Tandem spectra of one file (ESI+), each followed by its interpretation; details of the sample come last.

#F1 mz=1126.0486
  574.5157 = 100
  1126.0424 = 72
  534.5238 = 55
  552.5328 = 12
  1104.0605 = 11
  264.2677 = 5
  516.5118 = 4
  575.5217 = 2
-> Best ion formula, uncertain: C70H138N2NaO6+. Some main peaks are unassigned, so the spectrum may be mixed. tR 7.2 min.

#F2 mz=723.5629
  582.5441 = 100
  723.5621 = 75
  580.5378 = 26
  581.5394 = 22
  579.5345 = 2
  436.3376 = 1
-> Losses from the precursor: C2H8NO4P to 582.5441. Ranked ion formulas (unconfirmed): C38H80N2O8P+ 0.10. tR 7.4 min.

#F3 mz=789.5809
  184.0728 = 100 <C5H15NO4P+>
  185.0756 = 31
  787.0915 = 14
  124.9995 = 5 <C2H6O4P+>
  184.9603 = 4
  742.5353 = 3
  525.3734 = 2
  86.0970 = 2
  524.3700 = 2
-> Best ion formula, uncertain: C42H82N2O9P+. tR 7.4 min.

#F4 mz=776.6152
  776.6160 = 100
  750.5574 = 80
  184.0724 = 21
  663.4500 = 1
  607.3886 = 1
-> Best ion formula, uncertain: C43H87NO8P+. tR 7.7 min.

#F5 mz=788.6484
  184.0733 = 100 <C5H15NO4P+>
  185.0761 = 43
  186.0777 = 20
  786.0825 = 11
  124.9996 = 4 <C2H6O4P+>
  86.0972 = 2
-> Ion C45H91NO7P+, likely [M+H]+ of C45H90NO7P; structure open. A better scan would help confirm this. tR 7.0 min.

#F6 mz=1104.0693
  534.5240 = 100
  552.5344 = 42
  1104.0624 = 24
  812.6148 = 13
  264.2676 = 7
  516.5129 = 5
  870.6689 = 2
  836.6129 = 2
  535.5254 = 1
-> Best ion formula, uncertain: C70H139N2O6+. Some main peaks are unassigned, so the spectrum may be mixed. tR 7.2 min.

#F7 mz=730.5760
  589.5562 = 100 <C39H73O3+>
  730.5759 = 87 <precursor>
  605.3153 = 18
  279.1145 = 7
  223.0512 = 3
  335.1765 = 3
  271.2051 = 2
  297.1249 = 1
  343.0852 = 1
-> Best ion formula, uncertain: C41H81NO7P+. Likely class: Glycerophospholipids. tR 7.5 min.

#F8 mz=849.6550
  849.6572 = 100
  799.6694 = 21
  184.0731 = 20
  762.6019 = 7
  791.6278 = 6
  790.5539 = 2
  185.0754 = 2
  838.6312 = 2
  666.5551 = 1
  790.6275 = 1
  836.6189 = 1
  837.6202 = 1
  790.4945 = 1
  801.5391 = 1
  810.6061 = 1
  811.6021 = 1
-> Best ion formula, uncertain: C50H91NO7P+. The selected precursor is its M+1 isotope peak. tR 7.6 min.

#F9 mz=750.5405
  750.5437 = 100 <precursor>
  609.5242 = 68 <C41H69O3+>
  744.5898 = 34
  184.0732 = 10 <C5H15NO4P+>
  361.2739 = 6 <C23H37O3+>
  387.2893 = 5 <C25H39O3+>
  390.2767 = 4
  364.2603 = 2
  354.2795 = 1
-> Best ion formula, uncertain: C43H77NO7P+. Likely class: Glycerophospholipids. tR 6.8 min.

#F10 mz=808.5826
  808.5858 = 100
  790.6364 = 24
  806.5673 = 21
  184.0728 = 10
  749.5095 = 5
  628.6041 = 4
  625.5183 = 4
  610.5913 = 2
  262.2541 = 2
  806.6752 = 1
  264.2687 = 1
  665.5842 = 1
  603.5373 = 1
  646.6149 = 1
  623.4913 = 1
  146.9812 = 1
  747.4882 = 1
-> Best ion formula, uncertain: C44H84NNaO8P+. A better scan would help confirm this. tR 7.6 min.

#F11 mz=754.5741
  754.5744 = 100 <precursor>
  613.5549 = 91 <C41H73O3+>
  605.5495 = 40 <C39H73O4+>
  746.5806 = 26
  184.0732 = 3
  589.5536 = 2
  730.5736 = 2
  330.2796 = 1
-> Best ion formula, uncertain: C43H81NO7P+. tR 7.5 min.

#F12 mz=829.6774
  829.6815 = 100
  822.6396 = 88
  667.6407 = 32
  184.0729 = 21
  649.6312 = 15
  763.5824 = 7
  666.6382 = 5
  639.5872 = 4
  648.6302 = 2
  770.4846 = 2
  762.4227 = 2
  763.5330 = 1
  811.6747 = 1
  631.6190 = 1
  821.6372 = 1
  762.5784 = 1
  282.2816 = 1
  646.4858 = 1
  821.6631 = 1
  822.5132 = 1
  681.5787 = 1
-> Best ion formula, uncertain: C47H94N2O7P+. A better scan would help confirm this. tR 7.7 min.

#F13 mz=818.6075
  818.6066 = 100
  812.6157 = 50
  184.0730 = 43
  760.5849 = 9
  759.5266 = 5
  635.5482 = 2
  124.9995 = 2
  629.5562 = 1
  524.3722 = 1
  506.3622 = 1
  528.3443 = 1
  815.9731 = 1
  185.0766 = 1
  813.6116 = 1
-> Best ion formula, uncertain: C48H85NO7P+. tR 7.2 min.

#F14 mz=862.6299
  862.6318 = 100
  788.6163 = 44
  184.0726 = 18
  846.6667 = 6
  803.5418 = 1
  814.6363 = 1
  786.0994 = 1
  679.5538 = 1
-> Best ion formula, uncertain: C50H89NO8P+. tR 7.5 min.

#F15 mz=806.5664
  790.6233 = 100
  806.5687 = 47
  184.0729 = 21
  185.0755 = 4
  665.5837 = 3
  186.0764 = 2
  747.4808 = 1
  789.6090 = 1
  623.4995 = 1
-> Best ion formula, uncertain: C46H81NO8P+. Some main peaks are unassigned, so the spectrum may be mixed. tR 7.6 min.

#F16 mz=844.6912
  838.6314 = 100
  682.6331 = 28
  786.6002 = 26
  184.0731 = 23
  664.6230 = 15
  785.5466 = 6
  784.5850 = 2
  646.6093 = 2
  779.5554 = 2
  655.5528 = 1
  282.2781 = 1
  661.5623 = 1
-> The ion is C48H94NO10+. A better scan would help confirm this. Some main peaks are unassigned, so the spectrum may be mixed. tR 7.6 min.

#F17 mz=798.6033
  798.6004 = 100 <precursor>
  184.0728 = 25 <C5H15NO4P+>
  794.6068 = 14
  739.4677 = 1
  796.0457 = 1
-> Ion C45H85NO8P+, likely [M+H]+ of C45H84NO8P; structure open. Likely class: Glycerophospholipids. tR 6.8 min.

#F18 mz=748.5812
  748.5825 = 100 <precursor>
  579.5331 = 30 <C37H71O4+>
  184.0721 = 29 <C5H15NO4P+>
  694.5377 = 3 <C37H77NO8P+ (loss of C4H6)>
  746.1804 = 1
  124.9998 = 1
  385.2750 = 1
  407.2531 = 1
-> Probably PC 33:0, C41H82NO8P, as [M+H]+. A better scan would help confirm this. tR 6.9 min.

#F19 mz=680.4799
  663.4535 = 100 <C42H64O4P+ (loss of NH3)>
  607.3923 = 35 <C38H56O4P+ (loss of C4H11N)>
  551.3299 = 24 <C34H48O4P+>
  495.2670 = 20 <C30H40O4P+>
  680.4811 = 11 <precursor>
  439.2036 = 4 <C26H32O4P+>
  383.1412 = 1
-> Likely Tris(2,4-di-tert-butylphenyl)phosphate, CC(C)(C)c1ccc(OP(=O)(Oc2ccc(C(C)(C)C)cc2C(C)(C)C)Oc2ccc(C(C)(C)C)cc2C(C)(C)C)c(C(C)(C)C)c1 (C42H63O4P, [M+NH4]+). Likely class: Organic phosphoric acids and derivatives. tR 7.7 min.
Possible structures for C42H63O4P [M+NH4]+ (probability): 73% Tris(2,4-di-tert-butylphenyl)phosphate, CC(C)(C)c1ccc(OP(=O)(Oc2ccc(C(C)(C)C)cc2C(C)(C)C)Oc2ccc(C(C)(C)C)cc2C(C)(C)C)c(C(C)(C)C)c1 | 4% tris(3,5-ditert-butylphenyl) phosphate, CC(C)(C)c1cc(OP(=O)(Oc2cc(C(C)(C)C)cc(C(C)(C)C)c2)Oc2cc(C(C)(C)C)cc(C(C)(C)C)c2)cc(C(C)(C)C)c1 | 23% not listed

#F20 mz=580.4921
  563.4656 = 100 <C35H63O5+ (loss of NH3)>
  580.4921 = 75 <precursor>
  517.4611 = 53 <C34H61O3+ (loss of CH5NO2)>
  275.1636 = 39 <C17H23O3+>
  445.3670 = 35
  293.1744 = 23 <C17H25O4+>
  311.1849 = 16 <C17H27O5+>
  229.1580 = 15 <C16H21O+>
  247.1679 = 14 <C16H23O2+>
  257.1525 = 7 <C17H21O2+>
  191.1057 = 6 <C12H15O2+>
  149.0951 = 5 <C10H13O+>
  201.1621 = 5
  417.3694 = 5 <C28H49O2+>
  289.2874 = 3
  427.3569 = 3
  231.1724 = 3
  307.2996 = 3
  219.1001 = 3
  139.0770 = 3
  215.1415 = 3
  545.4676 = 2
-> Ion C35H66NO5+, likely [M+NH4]+ of C35H62O5; structure open. tR 6.8 min.

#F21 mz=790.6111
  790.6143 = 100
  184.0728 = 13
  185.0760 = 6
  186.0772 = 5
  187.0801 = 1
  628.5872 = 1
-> Best ion formula, uncertain: C45H86NNaO6P+. This ion alone may not settle the call. tR 7.0 min.

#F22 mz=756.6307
  615.5645 = 100
  738.6270 = 72 <C44H84NO7+ (loss of H2O)>
  576.5731 = 34 <C38H74NO2+>
  264.2681 = 22 <C18H34N+>
  614.5599 = 12 <C41H74O3+•>
  558.5629 = 9 <C38H72NO+>
  613.5566 = 8 <C41H73O3+>
  594.5817 = 4
  184.0735 = 3
  236.2378 = 2
  282.2790 = 2
  560.5774 = 2
  546.5635 = 2
  252.2685 = 2
-> Best ion formula, uncertain: C44H86NO8+. A better scan would help confirm this. tR 7.4 min.

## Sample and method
Organism: Mus musculus
Material: plasma
Time: 10 months
Treatment: maternal Mediterranean diet plus BPA
Study: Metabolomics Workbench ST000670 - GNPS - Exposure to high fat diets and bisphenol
